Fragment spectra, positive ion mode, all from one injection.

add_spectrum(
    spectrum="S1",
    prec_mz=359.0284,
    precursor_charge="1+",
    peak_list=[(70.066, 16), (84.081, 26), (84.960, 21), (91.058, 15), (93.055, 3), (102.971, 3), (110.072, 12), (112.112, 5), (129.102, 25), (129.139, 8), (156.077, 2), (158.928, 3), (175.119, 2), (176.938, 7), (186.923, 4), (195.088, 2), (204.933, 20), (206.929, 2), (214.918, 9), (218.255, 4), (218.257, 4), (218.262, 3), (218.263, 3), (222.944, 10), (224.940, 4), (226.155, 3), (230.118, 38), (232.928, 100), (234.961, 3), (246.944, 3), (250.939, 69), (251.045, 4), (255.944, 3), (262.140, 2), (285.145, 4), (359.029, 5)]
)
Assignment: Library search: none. Formula: undetermined. By mass alone: 129.139 C7H17N2+, 129.102 C6H13N2O+, 110.072 C5H8N3+, 84.081 C5H10N+, 70.066 C4H8N+. Eluted at 1.3 min.

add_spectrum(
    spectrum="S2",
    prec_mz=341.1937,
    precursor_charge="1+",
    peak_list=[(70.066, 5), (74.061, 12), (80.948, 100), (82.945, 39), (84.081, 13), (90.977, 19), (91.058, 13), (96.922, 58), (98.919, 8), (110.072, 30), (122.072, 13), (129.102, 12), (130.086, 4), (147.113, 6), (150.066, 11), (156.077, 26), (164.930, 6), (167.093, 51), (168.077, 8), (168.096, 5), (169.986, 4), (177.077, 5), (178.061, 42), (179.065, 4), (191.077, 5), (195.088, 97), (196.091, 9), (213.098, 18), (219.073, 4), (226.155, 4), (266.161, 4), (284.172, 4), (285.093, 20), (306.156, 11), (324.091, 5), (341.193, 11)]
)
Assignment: Composition C14H25N6O4+; not identified further. Eluted at 1.3 min.
Fragment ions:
- 70.066 = C4H8N+
- 74.061 = C3H8NO+
- 84.081 = C5H10N+
- 110.072 = C5H8N3+
- 122.072 = C6H8N3+
- 129.102 = C6H13N2O+
- 130.086 = C6H12NO2+
- 147.113 = C6H15N2O2+
- 150.066 = C7H8N3O+
- 156.077 = C6H10N3O2+
- 167.093 = C7H11N4O+
- 168.077 = C7H10N3O2+
- 177.077 = C8H9N4O+
- 178.061 = C8H8N3O2+
- 195.088 = C8H11N4O2+
- 213.098 = C8H13N4O3+
- 306.156 = C14H20N5O3+ (H2O + NH3 lost)
- 341.193 = C14H25N6O4+ (precursor)

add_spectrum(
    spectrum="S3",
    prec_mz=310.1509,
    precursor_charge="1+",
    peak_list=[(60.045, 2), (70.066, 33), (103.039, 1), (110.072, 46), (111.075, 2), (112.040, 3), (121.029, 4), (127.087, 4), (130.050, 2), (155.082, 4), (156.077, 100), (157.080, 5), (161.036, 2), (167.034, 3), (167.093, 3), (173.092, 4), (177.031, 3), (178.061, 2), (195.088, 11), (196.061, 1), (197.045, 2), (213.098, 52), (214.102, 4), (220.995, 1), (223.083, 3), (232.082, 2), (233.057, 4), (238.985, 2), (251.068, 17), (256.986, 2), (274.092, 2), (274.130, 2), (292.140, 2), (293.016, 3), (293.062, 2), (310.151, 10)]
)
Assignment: [M+H]+ of C13H19N5O4; a weak lead is O=C(CNC(=O)C1CCCN1)NC(Cc1cnc[nH]1)C(=O)O or something close to it. Class: Polypeptides. Eluted at 1.4 min.
Chance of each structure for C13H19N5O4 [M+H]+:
- O=C(CNC(=O)C1CCCN1)NC(Cc1cnc[nH]1)C(=O)O, p=39%
- something else, p=61%
Fragment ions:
- 70.066 = C4H8N+
- 110.072 = C5H8N3+
- 127.087 = C6H11N2O+
- 155.082 = C7H11N2O2+
- 156.077 = C6H10N3O2+
- 195.088 = C8H11N4O2+
- 213.098 = C8H13N4O3+ (C5H7NO lost)
- 310.151 = C13H20N5O4+ (precursor)

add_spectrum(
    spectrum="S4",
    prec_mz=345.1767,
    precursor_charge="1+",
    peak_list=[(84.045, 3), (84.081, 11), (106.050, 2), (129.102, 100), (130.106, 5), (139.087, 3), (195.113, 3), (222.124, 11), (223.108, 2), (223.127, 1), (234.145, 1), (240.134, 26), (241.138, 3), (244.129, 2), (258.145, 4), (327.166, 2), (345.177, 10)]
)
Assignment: Ion C14H25N4O6+, likely [M+H]+ of C14H24N4O6; structure open. Class: Polypeptides. Eluted at 1.5 min.
Chance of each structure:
- NCCCCC(NC(=O)C1CCC(=O)N1)C(=O)NC(CO)C(=O)O as [M+H]+, p=45%
- Glu-Lys-Ser, NCCCCC(NC(=O)C(N)CCC(=O)O)C(=O)NC(CO)C(=O)O as [M+H-H2O]+, p=24%
- something else, p=31%
Fragment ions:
- 84.081 = C5H10N+
- 129.102 = C6H13N2O+
- 222.124 = C11H16N3O2+
- 240.134 = C11H18N3O3+
- 258.145 = C11H20N3O4+ (C3H5NO2 lost)
- 345.177 = C14H25N4O6+ (precursor)

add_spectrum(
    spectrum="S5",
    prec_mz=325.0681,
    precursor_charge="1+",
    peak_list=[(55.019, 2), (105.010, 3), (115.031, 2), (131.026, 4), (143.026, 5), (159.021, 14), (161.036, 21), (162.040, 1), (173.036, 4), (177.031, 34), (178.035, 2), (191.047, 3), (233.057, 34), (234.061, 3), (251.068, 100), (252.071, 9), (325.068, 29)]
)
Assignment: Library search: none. Candidate ion formulas, none certain: C11H18O9P+ 0.82. The first would be C11H17O9P as [M+H]+. Under C11H18O9P+: fragments: 251.068 C9H16O6P+, 233.057 C9H14O5P+, 177.031 C6H10O4P+, 161.036 C6H10O3P+, 159.021 C6H8O3P+. Losses from the precursor: C2H2O3 to 251.068. Eluted at 1.6 min.

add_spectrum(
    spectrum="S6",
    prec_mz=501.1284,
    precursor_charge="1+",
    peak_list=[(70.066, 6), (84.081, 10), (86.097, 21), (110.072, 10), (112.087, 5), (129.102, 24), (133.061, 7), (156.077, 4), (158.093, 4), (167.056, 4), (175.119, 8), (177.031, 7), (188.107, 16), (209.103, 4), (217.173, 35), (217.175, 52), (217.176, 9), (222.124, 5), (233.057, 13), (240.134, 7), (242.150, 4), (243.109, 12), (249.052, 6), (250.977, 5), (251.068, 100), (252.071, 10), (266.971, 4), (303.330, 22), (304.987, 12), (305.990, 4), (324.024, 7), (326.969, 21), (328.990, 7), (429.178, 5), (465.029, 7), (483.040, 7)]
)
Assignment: Possibly a dimer of the ion at 251.068. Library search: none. Formula: undetermined. By mass alone: 129.102 C6H13N2O+, 112.087 C5H10N3+, 110.072 C5H8N3+, 86.097 C5H12N+, 84.081 C5H10N+, 70.066 C4H8N+. Eluted at 1.6 min.

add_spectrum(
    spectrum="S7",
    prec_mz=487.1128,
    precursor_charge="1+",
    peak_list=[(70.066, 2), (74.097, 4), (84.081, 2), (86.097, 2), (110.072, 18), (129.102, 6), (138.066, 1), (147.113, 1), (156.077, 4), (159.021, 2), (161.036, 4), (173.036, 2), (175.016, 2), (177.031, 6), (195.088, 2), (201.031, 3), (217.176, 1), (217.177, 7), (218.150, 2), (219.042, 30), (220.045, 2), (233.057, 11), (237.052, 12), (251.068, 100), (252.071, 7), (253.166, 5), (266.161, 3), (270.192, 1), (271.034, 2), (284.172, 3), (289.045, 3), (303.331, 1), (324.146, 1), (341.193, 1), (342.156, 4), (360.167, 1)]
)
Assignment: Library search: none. Formula: undetermined. By mass alone: 129.102 C6H13N2O+, 110.072 C5H8N3+. Eluted at 1.6 min.

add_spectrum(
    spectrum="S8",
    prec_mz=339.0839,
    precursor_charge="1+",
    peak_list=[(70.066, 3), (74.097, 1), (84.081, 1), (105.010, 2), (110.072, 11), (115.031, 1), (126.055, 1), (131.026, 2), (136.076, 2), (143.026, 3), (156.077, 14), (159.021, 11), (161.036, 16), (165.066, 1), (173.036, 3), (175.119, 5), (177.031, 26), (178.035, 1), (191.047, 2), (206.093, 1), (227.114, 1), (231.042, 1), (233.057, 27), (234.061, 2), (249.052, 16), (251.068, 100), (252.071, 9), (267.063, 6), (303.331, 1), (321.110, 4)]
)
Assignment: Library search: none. Formula: undetermined. Losses from the precursor: C6H10O5 to 177.031, C6H12O6 to 159.021. By mass alone: 156.077 C6H10N3O2+, 110.072 C5H8N3+. Eluted at 1.7 min.

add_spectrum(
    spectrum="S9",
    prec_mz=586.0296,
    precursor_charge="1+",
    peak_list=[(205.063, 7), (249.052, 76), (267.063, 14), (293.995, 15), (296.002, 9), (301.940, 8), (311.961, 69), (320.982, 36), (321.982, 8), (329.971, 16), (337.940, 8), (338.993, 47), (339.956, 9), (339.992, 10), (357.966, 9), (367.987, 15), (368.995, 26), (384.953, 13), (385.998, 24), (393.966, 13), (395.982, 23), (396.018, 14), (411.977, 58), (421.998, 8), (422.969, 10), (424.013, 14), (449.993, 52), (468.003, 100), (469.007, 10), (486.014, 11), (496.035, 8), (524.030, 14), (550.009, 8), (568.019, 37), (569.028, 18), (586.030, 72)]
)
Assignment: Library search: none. Candidate ion formulas, none certain: C14H21NO22P+ 0.14; C19H17NNaO19+ 0.12. Losses from the precursor: H2O to 568.019. Eluted at 1.7 min.

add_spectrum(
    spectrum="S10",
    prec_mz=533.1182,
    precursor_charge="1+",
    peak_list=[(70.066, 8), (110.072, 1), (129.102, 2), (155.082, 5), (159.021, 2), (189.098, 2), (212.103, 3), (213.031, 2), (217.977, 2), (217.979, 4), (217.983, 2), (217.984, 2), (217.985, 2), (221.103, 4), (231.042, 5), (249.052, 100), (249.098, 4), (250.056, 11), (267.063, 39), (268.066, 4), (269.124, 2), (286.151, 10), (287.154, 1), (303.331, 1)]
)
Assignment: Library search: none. Candidate ion formulas, none certain: C19H25N4O12S+ 0.12. By mass alone: 70.066 C4H8N+. Eluted at 1.7 min.

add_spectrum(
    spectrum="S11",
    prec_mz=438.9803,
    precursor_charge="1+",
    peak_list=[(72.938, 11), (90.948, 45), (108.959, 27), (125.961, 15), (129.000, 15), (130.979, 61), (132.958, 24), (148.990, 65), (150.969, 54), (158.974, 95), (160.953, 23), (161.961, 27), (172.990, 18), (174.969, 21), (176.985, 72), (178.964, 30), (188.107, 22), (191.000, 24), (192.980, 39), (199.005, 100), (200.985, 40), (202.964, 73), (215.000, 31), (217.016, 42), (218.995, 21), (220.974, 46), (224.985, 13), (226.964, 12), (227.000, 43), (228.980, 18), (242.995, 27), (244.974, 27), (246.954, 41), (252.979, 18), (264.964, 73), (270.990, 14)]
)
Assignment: Reads as inorganic or metal-containing ion. Eluted at 1.7 min.

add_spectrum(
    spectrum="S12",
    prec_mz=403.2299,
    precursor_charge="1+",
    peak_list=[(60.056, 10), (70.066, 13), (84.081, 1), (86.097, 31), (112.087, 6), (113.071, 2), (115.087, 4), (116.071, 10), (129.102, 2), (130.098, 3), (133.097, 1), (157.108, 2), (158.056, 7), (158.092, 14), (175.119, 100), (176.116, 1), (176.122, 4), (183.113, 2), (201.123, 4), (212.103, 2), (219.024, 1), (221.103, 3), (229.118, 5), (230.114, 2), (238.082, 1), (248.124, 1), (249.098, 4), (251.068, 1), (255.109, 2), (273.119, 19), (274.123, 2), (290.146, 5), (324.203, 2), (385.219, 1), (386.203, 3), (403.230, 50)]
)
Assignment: [M+H]+ of C16H30N6O6; a weak lead is Asp-Ile-Arg, CCC(C)C(NC(=O)C(N)CC(=O)O)C(=O)NC(CCCN=C(N)N)C(=O)O or something close to it. Eluted at 1.8 min.
Fragment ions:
- 70.066 = C4H8N+
- 86.097 = C5H12N+
- 112.087 = C5H10N3+
- 116.071 = C5H10NO2+
- 158.056 = C5H8N3O3+
- 158.092 = C6H12N3O2+
- 175.119 = C6H15N4O2+
- 201.123 = C9H17N2O3+
- 229.118 = C10H17N2O4+
- 273.119 = C10H17N4O5+
- 290.146 = C10H20N5O5+
- 403.230 = C16H31N6O6+ (precursor)

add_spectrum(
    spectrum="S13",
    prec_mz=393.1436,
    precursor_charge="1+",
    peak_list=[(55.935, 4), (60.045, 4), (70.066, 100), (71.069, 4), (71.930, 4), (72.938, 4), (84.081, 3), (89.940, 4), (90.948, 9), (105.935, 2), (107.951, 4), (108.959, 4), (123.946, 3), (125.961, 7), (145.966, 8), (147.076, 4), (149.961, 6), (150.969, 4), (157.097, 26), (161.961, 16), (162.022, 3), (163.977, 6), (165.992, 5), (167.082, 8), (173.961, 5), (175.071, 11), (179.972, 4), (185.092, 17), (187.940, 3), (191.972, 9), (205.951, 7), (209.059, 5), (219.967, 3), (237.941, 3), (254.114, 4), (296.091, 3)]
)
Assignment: Ion C14H25N4O7S+, likely [M+H]+ of C14H24N4O7S; structure open. Eluted at 1.8 min.
Chance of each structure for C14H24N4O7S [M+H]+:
- O=C(O)C(CS)NC(=O)C(CO)NC(=O)C(CO)NC(=O)C1CCCN1 (in silico), p=8%
- O=C(O)C(CO)NC(=O)C(CS)NC(=O)C(CO)NC(=O)C1CCCN1 (in silico), p=4%
- something else, p=88%
Fragment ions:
- 60.045 = C2H6NO+
- 70.066 = C4H8N+
- 147.076 = C5H11N2O3+
- 157.097 = C7H13N2O2+
- 167.082 = C8H11N2O2+
- 173.961 = C3N3O4S+
- 175.071 = C6H11N2O4+
- 185.092 = C8H13N2O3+
- 191.972 = C3H2N3O5S+
- 205.951 = C3N3O6S+
- 209.059 = C6H13N2O4S+

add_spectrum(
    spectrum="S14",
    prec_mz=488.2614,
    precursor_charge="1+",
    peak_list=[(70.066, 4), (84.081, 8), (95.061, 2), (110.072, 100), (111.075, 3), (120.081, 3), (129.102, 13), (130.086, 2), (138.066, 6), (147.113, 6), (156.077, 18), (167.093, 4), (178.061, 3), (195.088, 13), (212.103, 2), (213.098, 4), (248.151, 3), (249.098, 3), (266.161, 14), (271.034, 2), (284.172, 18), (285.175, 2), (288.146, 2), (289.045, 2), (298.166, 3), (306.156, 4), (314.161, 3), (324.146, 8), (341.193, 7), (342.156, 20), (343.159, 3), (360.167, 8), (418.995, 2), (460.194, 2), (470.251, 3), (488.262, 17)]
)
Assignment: Ion C23H34N7O5+, likely [M+H]+ of C23H33N7O5; structure open. Eluted at 1.8 min.
Fragment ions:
- 84.081 = C5H10N+
- 110.072 = C5H8N3+
- 129.102 = C6H13N2O+
- 138.066 = C6H8N3O+
- 147.113 = C6H15N2O2+
- 156.077 = C6H10N3O2+
- 195.088 = C8H11N4O2+
- 213.098 = C8H13N4O3+
- 266.161 = C12H20N5O2+
- 284.172 = C12H22N5O3+
- 306.156 = C14H20N5O3+
- 324.146 = C17H18N5O2+
- 341.193 = C14H25N6O4+
- 342.156 = C17H20N5O3+
- 360.167 = C17H22N5O4+
- 488.262 = C23H34N7O5+ (precursor)

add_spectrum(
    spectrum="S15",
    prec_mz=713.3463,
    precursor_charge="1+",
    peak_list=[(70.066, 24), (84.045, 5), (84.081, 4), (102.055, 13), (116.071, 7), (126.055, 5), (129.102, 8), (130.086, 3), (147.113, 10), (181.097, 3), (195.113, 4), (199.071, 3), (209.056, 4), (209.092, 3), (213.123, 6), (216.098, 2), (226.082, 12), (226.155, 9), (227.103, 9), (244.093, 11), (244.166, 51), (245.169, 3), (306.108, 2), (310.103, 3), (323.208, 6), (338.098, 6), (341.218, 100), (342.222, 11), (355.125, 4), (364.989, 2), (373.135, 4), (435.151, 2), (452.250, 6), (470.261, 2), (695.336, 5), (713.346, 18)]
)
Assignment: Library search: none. Formula: undetermined. By mass alone: 147.113 C6H15N2O2+, 129.102 C6H13N2O+, 116.071 C5H10NO2+, 102.055 C4H8NO2+, 70.066 C4H8N+. Eluted at 1.8 min.

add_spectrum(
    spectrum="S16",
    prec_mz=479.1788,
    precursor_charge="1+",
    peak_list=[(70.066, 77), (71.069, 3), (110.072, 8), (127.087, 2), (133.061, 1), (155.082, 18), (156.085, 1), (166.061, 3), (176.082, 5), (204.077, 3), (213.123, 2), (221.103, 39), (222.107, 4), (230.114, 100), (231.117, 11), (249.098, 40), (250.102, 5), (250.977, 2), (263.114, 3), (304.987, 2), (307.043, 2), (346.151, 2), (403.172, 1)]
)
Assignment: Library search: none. Formula: undetermined. By mass alone: 110.072 C5H8N3+, 70.066 C4H8N+. Eluted at 1.8 min.

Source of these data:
Organism or sample type: Vipera
MS platform: Q Exactive HF
Preparation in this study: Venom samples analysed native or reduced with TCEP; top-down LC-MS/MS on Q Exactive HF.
Sample metadata: treatment: reduced with TCEP; material: venom
Title: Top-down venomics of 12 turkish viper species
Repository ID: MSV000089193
